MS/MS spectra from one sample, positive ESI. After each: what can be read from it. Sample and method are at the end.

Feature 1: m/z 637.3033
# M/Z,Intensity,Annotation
147.1166,1,
239.0465,1,
295.1093,1,
337.0237,7,
393.0861,17,C15H23O8P2+
469.1176,4,C21H27O8P2+
525.1794,39,C25H35O8P2+
581.2421,100,C29H43O8P2+ loss of C4H8
637.3047,12,C33H51O8P2+ precursor
Result: Best ion formula, uncertain: C33H51O8P2+. Another ion of the same compound would help confirm this. Confidence 0.58. Retention time: 7.9 min.

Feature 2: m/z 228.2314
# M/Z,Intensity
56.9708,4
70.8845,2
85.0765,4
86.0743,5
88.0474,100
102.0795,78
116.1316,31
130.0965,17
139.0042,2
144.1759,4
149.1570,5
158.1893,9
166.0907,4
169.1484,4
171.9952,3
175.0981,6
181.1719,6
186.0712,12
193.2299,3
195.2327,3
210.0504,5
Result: Fragments with one fitting formula: 158.1893 C10H24N+. No confident formula. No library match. Retention time: 7.9 min.

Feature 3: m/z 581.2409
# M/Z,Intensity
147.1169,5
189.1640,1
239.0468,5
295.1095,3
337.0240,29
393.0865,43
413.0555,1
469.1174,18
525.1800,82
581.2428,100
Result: Neutral losses: C4H8 to 525.1800. Ranked ion formulas (unconfirmed): C23H42NaO15+ (score 0.10, explains 100%). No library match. Retention time: 7.9 min.

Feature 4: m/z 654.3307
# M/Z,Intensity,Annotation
104.1301,6,
114.1350,6,
181.0262,11,C5H10O5P+
199.0361,7,
203.1727,6,
247.3100,7,
249.7236,7,
249.8824,6,
283.1088,12,C14H20O4P+
313.1194,19,C15H22O5P+
344.7145,7,
369.1819,80,C19H30O5P+
410.4948,7,
512.5559,7,
525.1771,10,C25H35O8P2+
542.2039,25,C25H38NO8P2+
581.2423,71,C29H43O8P2+ loss of C4H11N
582.2302,7,
598.2678,100,C29H46NO8P2+ loss of C4H8
605.6566,7,
616.7186,6,
637.3035,60,C33H51O8P2+ loss of NH3
654.3320,83,C33H54NO8P2+ precursor
Result: Best ion formula, uncertain: C33H54NO8P2+. A better scan would help confirm this. Confidence 0.76. Retention time: 8.0 min.

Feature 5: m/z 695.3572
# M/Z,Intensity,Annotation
283.1765,3,
301.1973,3,
307.2027,3,
363.2071,3,
371.2499,3,
372.2180,3,
421.3947,3,
437.2938,5,
449.3871,3,
505.3549,3,
521.3718,3,
539.3673,4,
547.5324,3,
560.6326,3,
563.3893,3,
565.4472,4,
577.2554,3,
591.3406,3,
610.3110,100,C31H50NO7P2+ loss of C4H7NO
612.2319,3,
617.3016,3,
619.4105,4,
622.6409,5,
623.5689,4,
634.3281,4,
635.3950,13,
636.6772,6,
637.5573,10,
639.3305,6,C32H53N2O7P2+ loss of C3H4O
642.3919,3,
647.3080,4,C33H49N2O7P2+ loss of C2H8O
651.4948,3,
659.4569,8,
676.7305,7,
677.4391,15,
678.3046,5,
Result: Best ion formula, uncertain: C35H57N2O8P2+. Another ion of the same compound would help confirm this. Confidence 0.57. Retention time: 8.1 min.

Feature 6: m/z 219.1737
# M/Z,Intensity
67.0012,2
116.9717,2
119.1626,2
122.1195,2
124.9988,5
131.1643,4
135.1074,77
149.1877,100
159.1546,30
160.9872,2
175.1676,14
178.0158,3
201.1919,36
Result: Best ion formula, uncertain: C15H23O+. A better scan would help confirm this. Some main peaks are unassigned, so the spectrum may be mixed. Retention time: 8.2 min.

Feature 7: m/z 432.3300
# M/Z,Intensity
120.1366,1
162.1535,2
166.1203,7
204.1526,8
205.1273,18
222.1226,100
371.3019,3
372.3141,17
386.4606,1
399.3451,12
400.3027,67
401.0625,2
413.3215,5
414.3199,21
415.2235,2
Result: Neutral losses: H2O to 414.3199, CH4O to 400.3027. No confident formula. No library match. Retention time: 8.3 min.

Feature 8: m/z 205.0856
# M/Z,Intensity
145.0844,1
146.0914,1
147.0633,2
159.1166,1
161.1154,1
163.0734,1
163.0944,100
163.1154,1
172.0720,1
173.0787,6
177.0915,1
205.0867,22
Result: Best ion formula, uncertain: C12H13O3+. A better scan would help confirm this. Some main peaks are unassigned, so the spectrum may be mixed. Retention time: 8.4 min.

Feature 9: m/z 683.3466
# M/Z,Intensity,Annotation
175.0154,2,
181.0261,17,C5H10O5P+
203.0470,1,
227.0470,3,
231.0781,3,
257.0575,1,
259.1093,7,C12H20O4P+
283.1094,11,
295.1093,1,
313.1201,26,
339.1716,3,
341.1509,1,
367.2030,2,
369.1826,100,
397.2134,2,
487.1277,3,
515.1588,2,
543.1905,30,C25H37O9P2+
571.2216,34,C27H41O9P2+
599.2535,33,C29H45O9P2+ loss of C6H12
627.2841,85,C31H49O9P2+ loss of C4H8
655.3162,10,C33H53O9P2+ loss of C2H4
683.3472,50,C35H57O9P2+ precursor
Result: Best ion formula, uncertain: C35H57O9P2+. Another ion of the same compound would help confirm this. Confidence 0.70. Retention time: 8.5 min.

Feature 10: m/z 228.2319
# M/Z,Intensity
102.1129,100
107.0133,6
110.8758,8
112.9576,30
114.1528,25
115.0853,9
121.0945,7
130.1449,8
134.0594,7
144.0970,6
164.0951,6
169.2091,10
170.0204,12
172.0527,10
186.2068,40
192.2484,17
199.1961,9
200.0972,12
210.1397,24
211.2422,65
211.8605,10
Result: Best ion formula, uncertain: C14H30NO+. A better scan would help confirm this. Retention time: 8.6 min.

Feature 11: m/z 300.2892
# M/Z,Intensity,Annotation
95.0852,10,C7H11+
97.1009,3,
109.1009,9,C8H13+
123.1168,5,C9H15+
137.1326,3,
171.0837,1,
221.2260,2,
239.2366,10,C16H31O+ loss of C2H7NO
282.2790,29,C18H36NO+ loss of H2O
283.2628,100,C18H35O2+ loss of NH3
300.2893,100,C18H38NO2+ precursor
Result: Composition C18H38NO2+; not identified further. A better scan would help confirm this. Confidence 0.98. Retention time: 8.9 min.

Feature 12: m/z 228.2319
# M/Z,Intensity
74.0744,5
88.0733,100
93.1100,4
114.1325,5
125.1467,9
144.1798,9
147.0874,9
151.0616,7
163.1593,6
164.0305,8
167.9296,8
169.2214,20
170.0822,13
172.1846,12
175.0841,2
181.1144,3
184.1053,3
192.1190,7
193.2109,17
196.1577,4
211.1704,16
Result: Best ion formula, uncertain: C14H30NO+. A better scan would help confirm this. Retention time: 8.9 min.

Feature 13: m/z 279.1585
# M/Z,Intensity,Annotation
91.9457,1,
95.0851,2,
101.9066,1,
109.1016,1,
148.0181,1,
149.0231,100,C8H5O3+
217.9098,1,
224.7515,1,
279.1575,6,C16H23O4+ precursor
Result: [M+H]+ of C16H22O4; a weak lead is Dibutyl phthalate, CCCCOC(=O)c1ccccc1C(=O)OCCCC or something close to it. Class: Benzene and substituted derivatives. Confidence 0.52. Retention time: 8.9 min.
Structure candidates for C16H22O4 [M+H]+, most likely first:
- Dibutyl phthalate, CCCCOC(=O)c1ccccc1C(=O)OCCCC (52%)
- Diisobutyl phthalate, CC(C)COC(=O)c1ccccc1C(=O)OCC(C)C (7%)
- MEHP, CCCCC(CC)COC(=O)c1ccccc1C(=O)O (5%)
- other (36%)

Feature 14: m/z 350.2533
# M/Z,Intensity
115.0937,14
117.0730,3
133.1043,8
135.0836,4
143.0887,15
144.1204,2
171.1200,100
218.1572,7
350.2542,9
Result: Ranked ion formulas (unconfirmed): C21H36NOS+ (score 0.47, explains 82%). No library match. Retention time: 9.0 min.

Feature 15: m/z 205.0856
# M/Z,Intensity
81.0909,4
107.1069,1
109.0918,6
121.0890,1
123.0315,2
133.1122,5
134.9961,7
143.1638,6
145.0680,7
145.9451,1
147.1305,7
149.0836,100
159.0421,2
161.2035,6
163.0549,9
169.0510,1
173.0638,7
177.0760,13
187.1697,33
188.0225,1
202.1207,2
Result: Best ion formula, uncertain: C12H13O3+. A better scan would help confirm this. Some main peaks are unassigned, so the spectrum may be mixed. Retention time: 9.0 min.

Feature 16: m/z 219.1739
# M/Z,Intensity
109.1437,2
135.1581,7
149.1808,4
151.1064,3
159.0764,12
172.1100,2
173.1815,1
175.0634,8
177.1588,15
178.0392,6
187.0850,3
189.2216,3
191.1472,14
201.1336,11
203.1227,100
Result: Best ion formula, uncertain: C15H23O+. A better scan would help confirm this. Some main peaks are unassigned, so the spectrum may be mixed. Retention time: 9.1 min.

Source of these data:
Species: Homo sapiens
Instrument: LTQ Velos ETD
Material: cerebrospinal fluid
Method: lipidomics LC-MS/MS positive mode
Clinical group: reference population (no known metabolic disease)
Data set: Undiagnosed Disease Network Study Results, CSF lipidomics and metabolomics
